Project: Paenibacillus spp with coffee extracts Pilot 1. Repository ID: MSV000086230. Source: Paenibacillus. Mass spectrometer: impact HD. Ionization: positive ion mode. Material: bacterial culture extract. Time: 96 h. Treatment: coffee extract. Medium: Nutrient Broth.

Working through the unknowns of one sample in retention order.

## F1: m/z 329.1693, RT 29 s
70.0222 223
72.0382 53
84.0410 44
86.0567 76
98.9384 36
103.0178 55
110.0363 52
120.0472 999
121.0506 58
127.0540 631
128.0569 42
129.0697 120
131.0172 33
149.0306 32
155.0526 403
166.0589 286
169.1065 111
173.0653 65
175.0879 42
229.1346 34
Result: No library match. Candidate ion formulas, none certain: C19H25N2OS+ (score 0.21, explains 46%). Low-mass fragments fit 127.0540 C10H7+.

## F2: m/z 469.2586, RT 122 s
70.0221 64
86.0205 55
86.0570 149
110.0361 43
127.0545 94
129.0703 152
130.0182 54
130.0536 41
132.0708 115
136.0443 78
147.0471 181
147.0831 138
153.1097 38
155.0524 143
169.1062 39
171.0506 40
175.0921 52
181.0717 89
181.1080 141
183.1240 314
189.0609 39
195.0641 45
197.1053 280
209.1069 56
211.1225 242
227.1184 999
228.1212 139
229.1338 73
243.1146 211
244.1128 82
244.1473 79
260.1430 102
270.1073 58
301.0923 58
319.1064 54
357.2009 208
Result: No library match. Formula: undetermined. Low-mass fragments fit 127.0545 C10H7+.

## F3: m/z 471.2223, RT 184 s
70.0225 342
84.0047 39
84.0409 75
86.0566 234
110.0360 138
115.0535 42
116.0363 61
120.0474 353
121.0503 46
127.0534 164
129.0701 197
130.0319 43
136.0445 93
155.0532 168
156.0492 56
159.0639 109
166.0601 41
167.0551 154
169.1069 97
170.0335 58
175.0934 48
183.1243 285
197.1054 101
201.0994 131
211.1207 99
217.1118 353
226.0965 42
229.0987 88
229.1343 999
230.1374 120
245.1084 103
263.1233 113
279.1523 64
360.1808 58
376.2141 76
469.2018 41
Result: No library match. Formula: undetermined. Low-mass fragments fit 127.0534 C10H7+.
